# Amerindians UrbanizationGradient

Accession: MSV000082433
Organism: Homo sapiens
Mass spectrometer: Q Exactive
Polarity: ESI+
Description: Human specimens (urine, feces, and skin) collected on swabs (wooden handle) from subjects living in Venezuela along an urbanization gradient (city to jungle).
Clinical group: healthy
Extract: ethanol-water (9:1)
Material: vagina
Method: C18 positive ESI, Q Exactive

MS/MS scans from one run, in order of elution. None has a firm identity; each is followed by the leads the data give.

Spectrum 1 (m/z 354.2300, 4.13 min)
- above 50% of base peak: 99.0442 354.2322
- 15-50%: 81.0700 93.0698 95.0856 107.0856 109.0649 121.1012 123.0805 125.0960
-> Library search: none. Ranked ion formulas (unconfirmed): C19H32NO5+, score 0.32. Small ions: 107.0856 C8H11+, 95.0856 C7H11+, 93.0698 C7H9+, 81.0700 C6H9+.

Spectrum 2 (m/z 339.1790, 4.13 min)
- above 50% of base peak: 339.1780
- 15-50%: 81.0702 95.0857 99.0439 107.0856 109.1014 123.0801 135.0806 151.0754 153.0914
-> Tentative composition C18H27O6+.
Peaks: m/z 81.0702 C6H9+ | m/z 95.0857 C7H11+ | m/z 99.0439 C5H7O2+ | m/z 107.0856 C8H11+ | m/z 109.1014 C8H13+ | m/z 135.0806 C9H11O+ | m/z 151.0754 C9H11O2+ | m/z 153.0914 C9H13O2+ | m/z 339.1780 C18H27O6+ (precursor)

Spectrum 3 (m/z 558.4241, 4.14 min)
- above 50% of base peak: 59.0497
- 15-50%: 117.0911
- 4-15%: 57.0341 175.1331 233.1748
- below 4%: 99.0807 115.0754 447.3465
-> Likely PPG (9), CC(O)COC(C)COC(C)COC(C)COC(C)COC(C)COC(C)COC(C)COC(C)CO (C27H56O10, [M+NH4]+).
Chance of each structure for C27H56O10 [M+NH4]+: PPG (9), CC(O)COC(C)COC(C)COC(C)COC(C)COC(C)COC(C)COC(C)COC(C)CO: 90% | something else: 10%
Peaks: m/z 57.0341 C3H5O+ | m/z 59.0497 C3H7O+ | m/z 117.0911 C6H13O2+ | m/z 175.1331 C9H19O3+ | m/z 233.1748 C12H25O4+

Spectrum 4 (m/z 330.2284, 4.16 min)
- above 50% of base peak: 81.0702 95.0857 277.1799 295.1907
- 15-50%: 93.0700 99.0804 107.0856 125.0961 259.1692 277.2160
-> C17H32NO5+; most likely C17H28O5 as [M+NH4]+. No structure assigned. This ion alone may not settle the call.
Peaks: m/z 81.0702 C6H9+ | m/z 93.0700 C7H9+ | m/z 95.0857 C7H11+ | m/z 99.0804 C6H11O+ | m/z 107.0856 C8H11+ | m/z 259.1692 C17H23O2+ loss of H9NO3 | m/z 277.1799 C17H25O3+ loss of 2 H2O + NH3 | m/z 295.1907 C17H27O4+ loss of H2O + NH3

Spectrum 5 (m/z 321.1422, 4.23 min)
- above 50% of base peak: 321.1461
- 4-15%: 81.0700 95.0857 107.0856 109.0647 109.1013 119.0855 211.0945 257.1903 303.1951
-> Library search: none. No confident formula. Small ions: 119.0855 C9H11+, 109.1013 C8H13+, 107.0856 C8H11+, 95.0857 C7H11+, 81.0700 C6H9+.

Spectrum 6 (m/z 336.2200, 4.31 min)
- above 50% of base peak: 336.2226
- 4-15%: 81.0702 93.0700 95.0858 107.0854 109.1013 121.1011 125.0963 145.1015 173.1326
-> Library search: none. Ranked ion formulas (unconfirmed): C16H34NO4S+, score 0.89. Top candidate: [M+H]+ of C16H33NO4S. If C16H34NO4S+: fragment formulas: 173.1326 C13H17+, 145.1015 C11H13+, 109.1013 C8H13+, 107.0854 C8H11+, 95.0858 C7H11+, 93.0700 C7H9+, 81.0702 C6H9+.

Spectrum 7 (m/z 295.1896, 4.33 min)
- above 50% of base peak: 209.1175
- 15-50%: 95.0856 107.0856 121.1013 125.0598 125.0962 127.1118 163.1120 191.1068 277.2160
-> Composition C17H27O4+; not identified further. This scan alone may not settle the call.
Peaks: m/z 95.0856 C7H11+ | m/z 107.0856 C8H11+ | m/z 125.0598 C7H9O2+ | m/z 127.1118 C8H15O+ | m/z 163.1120 C11H15O+ | m/z 191.1068 C12H15O2+ | m/z 209.1175 C12H17O3+ loss of C5H10O

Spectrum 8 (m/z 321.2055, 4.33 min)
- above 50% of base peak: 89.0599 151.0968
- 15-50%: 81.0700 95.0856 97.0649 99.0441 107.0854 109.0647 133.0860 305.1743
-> Tentative composition C19H29O4+.
Peaks: m/z 81.0700 C6H9+ | m/z 95.0856 C7H11+ | m/z 97.0649 C6H9O+ | m/z 99.0441 C5H7O2+ | m/z 107.0854 C8H11+ | m/z 109.0647 C7H9O+ | m/z 151.0968 C6H15O4+ | m/z 305.1743 C18H25O4+ loss of CH4

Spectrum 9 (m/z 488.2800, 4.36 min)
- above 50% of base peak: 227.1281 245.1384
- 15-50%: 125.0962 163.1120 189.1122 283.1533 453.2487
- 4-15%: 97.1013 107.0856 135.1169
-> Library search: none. No confident formula. Small ions: 135.1169 C10H15+, 107.0856 C8H11+, 97.1013 C7H13+.

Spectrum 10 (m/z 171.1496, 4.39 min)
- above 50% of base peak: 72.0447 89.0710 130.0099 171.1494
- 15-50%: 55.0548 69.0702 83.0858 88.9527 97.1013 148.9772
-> Tentative composition C9H19N2O+.
Peaks: m/z 55.0548 C4H7+ | m/z 69.0702 C5H9+ | m/z 72.0447 C3H6NO+ loss of C6H13N | m/z 83.0858 C6H11+ loss of C3H8N2O | m/z 89.0710 C3H9N2O+ loss of C6H10 | m/z 97.1013 C7H13+ loss of C2H6N2O | m/z 171.1494 C9H19N2O+ (precursor)

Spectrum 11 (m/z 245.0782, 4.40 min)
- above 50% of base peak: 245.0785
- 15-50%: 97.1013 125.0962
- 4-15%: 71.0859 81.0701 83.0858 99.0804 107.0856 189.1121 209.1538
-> Tentative composition C12H14NaO4+. This scan alone may not settle the call.
Peaks: m/z 71.0859 C5H11+ | m/z 81.0701 C6H9+ | m/z 83.0858 C6H11+ | m/z 99.0804 C6H11O+ | m/z 107.0856 C8H11+ | m/z 245.0785 C12H14NaO4+ (precursor)

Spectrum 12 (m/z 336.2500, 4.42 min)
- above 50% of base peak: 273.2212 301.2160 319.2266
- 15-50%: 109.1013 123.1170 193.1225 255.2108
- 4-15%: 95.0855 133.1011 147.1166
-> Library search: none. No confident formula. Small ions: 123.1170 C9H15+, 109.1013 C8H13+, 95.0855 C7H11+.

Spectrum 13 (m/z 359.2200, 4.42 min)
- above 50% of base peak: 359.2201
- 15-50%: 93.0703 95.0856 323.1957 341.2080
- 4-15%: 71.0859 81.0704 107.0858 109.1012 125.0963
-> Tentative composition C20H32NaO4+.
Chance of each structure for C20H32O4 [M+Na]+: Prostaglandin A1, CCCCCC(O)C=CC1C=CC(=O)C1CCCCCCC(=O)O: 10% | PGB1, CCCCCC(O)C=CC1=C(CCCCCCC(=O)O)C(=O)CC1: 7% | something else: 83%
Peaks: m/z 71.0859 C5H11+ | m/z 81.0704 C6H9+ | m/z 93.0703 C7H9+ | m/z 95.0856 C7H11+ | m/z 107.0858 C8H11+ | m/z 109.1012 C8H13+ | m/z 341.2080 C20H30NaO3+ loss of H2O | m/z 359.2201 C20H32NaO4+ (precursor)

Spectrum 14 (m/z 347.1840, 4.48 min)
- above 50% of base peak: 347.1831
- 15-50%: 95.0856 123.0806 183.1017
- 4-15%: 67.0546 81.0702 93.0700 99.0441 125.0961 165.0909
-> Tentative composition C18H28NaO5+.
Peaks: m/z 67.0546 C5H7+ | m/z 81.0702 C6H9+ | m/z 93.0700 C7H9+ | m/z 95.0856 C7H11+ | m/z 99.0441 C5H7O2+ | m/z 165.0909 C10H13O2+ | m/z 183.1017 C10H15O3+ | m/z 347.1831 C18H28NaO5+ (precursor)

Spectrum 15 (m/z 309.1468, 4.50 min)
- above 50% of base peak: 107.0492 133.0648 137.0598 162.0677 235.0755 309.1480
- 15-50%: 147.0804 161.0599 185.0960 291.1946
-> Tentative composition C20H21O3+.
Peaks: m/z 107.0492 C7H7O+ | m/z 133.0648 C9H9O+ | m/z 137.0598 C8H9O2+ | m/z 147.0804 C10H11O+ | m/z 161.0599 C10H9O2+ | m/z 162.0677 C10H10O2+• | m/z 185.0960 C13H13O+ | m/z 235.0755 C16H11O2+ loss of C4H10O | m/z 309.1480 C20H21O3+ (precursor)

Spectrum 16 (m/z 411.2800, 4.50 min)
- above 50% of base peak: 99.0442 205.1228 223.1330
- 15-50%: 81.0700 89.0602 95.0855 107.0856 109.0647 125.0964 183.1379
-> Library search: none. No confident formula. Small ions: 107.0856 C8H11+, 95.0855 C7H11+, 89.0602 C4H9O2+, 81.0700 C6H9+. Possible markers: 89.0602 (polyethylene glycol unit).

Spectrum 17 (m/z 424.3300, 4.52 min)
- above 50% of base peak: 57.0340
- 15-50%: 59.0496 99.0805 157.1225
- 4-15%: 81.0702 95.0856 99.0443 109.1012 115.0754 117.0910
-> C21H46NO7+; most likely C21H42O7 as [M+NH4]+. No structure assigned.
Chance of each structure for C21H42O7 [M+NH4]+: C=CCOCC(C)OCC(C)OCC(C)OCC(C)OCC(C)OCC(C)O: 43% | 1,5,9,13,17,21,25-heptaoxacyclooctacosane, C1COCCCOCCCOCCCOCCCOCCCOCCCOC1: 8% | something else: 49%
Peaks: m/z 57.0340 C3H5O+ | m/z 59.0496 C3H7O+ | m/z 81.0702 C6H9+ | m/z 95.0856 C7H11+ | m/z 99.0443 C5H7O2+ | m/z 99.0805 C6H11O+ | m/z 109.1012 C8H13+ | m/z 115.0754 C6H11O2+ | m/z 117.0910 C6H13O2+ | m/z 157.1225 C9H17O2+

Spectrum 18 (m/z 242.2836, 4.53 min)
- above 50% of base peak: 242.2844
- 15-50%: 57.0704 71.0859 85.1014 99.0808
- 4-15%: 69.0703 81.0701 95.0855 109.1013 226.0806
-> Tentative composition C16H36N+.

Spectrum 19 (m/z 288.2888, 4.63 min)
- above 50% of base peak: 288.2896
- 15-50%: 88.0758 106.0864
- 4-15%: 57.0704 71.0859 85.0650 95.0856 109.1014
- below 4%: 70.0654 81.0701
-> Tentative composition C17H38NO2+.
Chance of each structure for C17H34O2 [M+NH4]+: FA 17:0, CCCCCCCCCCCCCCCCC(=O)O: 30% | Methyl hexadecanoate, CCCCCCCCCCCCCCCC(=O)OC: 13% | something else: 57%
Peaks: m/z 57.0704 C4H9+ | m/z 70.0654 C4H8N+ | m/z 71.0859 C5H11+ | m/z 81.0701 C6H9+ | m/z 85.0650 C5H9O+ | m/z 88.0758 C4H10NO+ | m/z 95.0856 C7H11+ | m/z 106.0864 C4H12NO2+ | m/z 109.1014 C8H13+ | m/z 288.2896 C17H38NO2+ (precursor)

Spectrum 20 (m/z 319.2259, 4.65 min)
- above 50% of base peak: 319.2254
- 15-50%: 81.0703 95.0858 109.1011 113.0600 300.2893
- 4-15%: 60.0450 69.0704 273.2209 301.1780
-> Tentative composition C20H31O3+.
Peaks: m/z 69.0704 C5H9+ | m/z 81.0703 C6H9+ | m/z 95.0858 C7H11+ | m/z 109.1011 C8H13+ | m/z 113.0600 C6H9O2+ | m/z 273.2209 C19H29O+ loss of CH2O2 | m/z 319.2254 C20H31O3+ (precursor)

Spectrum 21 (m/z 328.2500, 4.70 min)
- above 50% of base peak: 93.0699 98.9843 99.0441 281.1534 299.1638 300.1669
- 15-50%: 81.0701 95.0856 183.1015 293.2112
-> Tentative composition C18H34NO4+.
Peaks: m/z 81.0701 C6H9+ | m/z 93.0699 C7H9+ | m/z 95.0856 C7H11+ | m/z 99.0441 C5H7O2+ | m/z 183.1015 C10H15O3+ | m/z 293.2112 C18H29O3+ loss of H2O + NH3

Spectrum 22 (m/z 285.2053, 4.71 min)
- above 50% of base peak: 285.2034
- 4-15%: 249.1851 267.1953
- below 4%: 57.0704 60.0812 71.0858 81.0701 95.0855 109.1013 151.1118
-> C14H30NaO4+; most likely C14H30O4 as [M+Na]+. No structure assigned. Class: Organooxygen compounds. This ion alone may not settle the call.
Peaks: m/z 57.0704 C4H9+ | m/z 71.0858 C5H11+ | m/z 81.0701 C6H9+ | m/z 95.0855 C7H11+ | m/z 109.1013 C8H13+ | m/z 151.1118 C10H15O+ | m/z 267.1953 C14H28NaO3+ loss of H2O | m/z 285.2034 C14H30NaO4+ (precursor)

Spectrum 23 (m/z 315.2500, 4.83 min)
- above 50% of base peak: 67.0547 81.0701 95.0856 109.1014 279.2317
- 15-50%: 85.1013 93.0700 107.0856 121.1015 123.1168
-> C18H35O4+; most likely C18H34O4 as [M+H]+. No structure assigned. Class: Fatty Acyls.
Peaks: m/z 67.0547 C5H7+ | m/z 81.0701 C6H9+ | m/z 85.1013 C6H13+ | m/z 93.0700 C7H9+ | m/z 95.0856 C7H11+ | m/z 107.0856 C8H11+ | m/z 109.1014 C8H13+ | m/z 123.1168 C9H15+ | m/z 279.2317 C18H31O2+ loss of 2 H2O

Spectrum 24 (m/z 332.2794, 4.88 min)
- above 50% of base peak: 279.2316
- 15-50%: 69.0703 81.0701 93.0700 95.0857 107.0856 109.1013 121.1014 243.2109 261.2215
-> C18H38NO4+; most likely C18H34O4 as [M+NH4]+. No structure assigned.
Peaks: m/z 69.0703 C5H9+ | m/z 81.0701 C6H9+ | m/z 93.0700 C7H9+ | m/z 95.0857 C7H11+ | m/z 107.0856 C8H11+ | m/z 109.1013 C8H13+ | m/z 243.2109 C18H27+ loss of H11NO4 | m/z 261.2215 C18H29O+ loss of H9NO3 | m/z 279.2316 C18H31O2+ loss of 2 H2O + NH3

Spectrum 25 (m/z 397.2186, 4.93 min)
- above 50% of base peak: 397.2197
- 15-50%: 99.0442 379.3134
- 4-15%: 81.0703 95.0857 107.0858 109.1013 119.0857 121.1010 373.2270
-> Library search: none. No confident formula. Small ions: 119.0857 C9H11+, 109.1013 C8H13+, 107.0858 C8H11+, 95.0857 C7H11+, 81.0703 C6H9+.

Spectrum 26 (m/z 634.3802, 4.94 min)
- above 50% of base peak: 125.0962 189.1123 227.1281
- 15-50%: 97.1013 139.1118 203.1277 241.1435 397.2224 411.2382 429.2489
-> Tentative composition C31H56NO12+.
Peaks: m/z 97.1013 C7H13+ | m/z 139.1118 C9H15O+ | m/z 189.1123 C9H17O4+ | m/z 203.1277 C10H19O4+ | m/z 227.1281 C12H19O4+ | m/z 241.1435 C13H21O4+ | m/z 397.2224 C21H33O7+ | m/z 411.2382 C22H35O7+ | m/z 429.2489 C22H37O8+

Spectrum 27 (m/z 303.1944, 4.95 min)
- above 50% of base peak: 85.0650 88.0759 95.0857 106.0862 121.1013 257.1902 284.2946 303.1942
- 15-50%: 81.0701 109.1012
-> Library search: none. No confident formula. Precursor loses CH2O2 to 257.1902. Small ions: 109.1012 C8H13+, 95.0857 C7H11+, 88.0759 C4H10NO+, 81.0701 C6H9+.

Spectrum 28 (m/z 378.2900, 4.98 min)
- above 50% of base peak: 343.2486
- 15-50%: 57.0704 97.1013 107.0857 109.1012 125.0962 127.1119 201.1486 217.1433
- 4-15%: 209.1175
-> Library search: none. No confident formula. Small ions: 109.1012 C8H13+, 107.0857 C8H11+, 97.1013 C7H13+, 57.0704 C4H9+.

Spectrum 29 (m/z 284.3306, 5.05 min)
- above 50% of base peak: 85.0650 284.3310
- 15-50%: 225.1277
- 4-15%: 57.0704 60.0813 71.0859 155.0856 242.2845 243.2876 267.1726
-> Tentative composition C19H42N+.

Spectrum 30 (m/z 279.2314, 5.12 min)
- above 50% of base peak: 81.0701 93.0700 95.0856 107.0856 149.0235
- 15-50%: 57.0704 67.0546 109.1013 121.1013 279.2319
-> Composition C18H31O2+; not identified further. Class: Fatty Acyls.
Peaks: m/z 57.0704 C4H9+ | m/z 67.0546 C5H7+ | m/z 81.0701 C6H9+ | m/z 93.0700 C7H9+ | m/z 95.0856 C7H11+ | m/z 107.0856 C8H11+ | m/z 109.1013 C8H13+ | m/z 279.2319 C18H31O2+ (precursor)

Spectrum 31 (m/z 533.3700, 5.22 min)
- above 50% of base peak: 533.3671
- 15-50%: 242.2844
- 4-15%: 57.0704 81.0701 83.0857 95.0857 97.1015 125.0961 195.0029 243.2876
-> Tentative composition C26H54NaO9+. This ion alone may not settle the call.

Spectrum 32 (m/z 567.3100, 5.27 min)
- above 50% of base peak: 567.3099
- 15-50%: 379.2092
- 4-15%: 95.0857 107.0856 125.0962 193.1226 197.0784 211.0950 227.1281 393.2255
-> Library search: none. No confident formula. Small ions: 107.0856 C8H11+, 95.0857 C7H11+.

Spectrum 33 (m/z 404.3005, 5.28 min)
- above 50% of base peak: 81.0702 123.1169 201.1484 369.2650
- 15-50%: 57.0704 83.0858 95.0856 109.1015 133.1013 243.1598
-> Tentative composition C21H42NO6+.
Peaks: m/z 57.0704 C4H9+ | m/z 81.0702 C6H9+ | m/z 83.0858 C6H11+ | m/z 95.0856 C7H11+ | m/z 109.1015 C8H13+ | m/z 123.1169 C9H15+ | m/z 201.1484 C11H21O3+ | m/z 243.1598 C13H23O4+ | m/z 369.2650 C21H37O5+ loss of H2O + NH3

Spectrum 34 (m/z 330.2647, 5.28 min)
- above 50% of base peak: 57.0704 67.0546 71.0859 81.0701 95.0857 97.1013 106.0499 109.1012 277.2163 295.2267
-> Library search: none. Ranked ion formulas (unconfirmed): C18H36NO4+, score 0.63. If C18H36NO4+: fragment formulas: 295.2267 C18H31O3+, 277.2163 C18H29O2+, 109.1012 C8H13+, 106.0499 C3H8NO3+, 97.1013 C7H13+, 95.0857 C7H11+, 81.0701 C6H9+, 71.0859 C5H11+, 67.0546 C5H7+, 57.0704 C4H9+. Precursor loses H2O + NH3 to 295.2267.
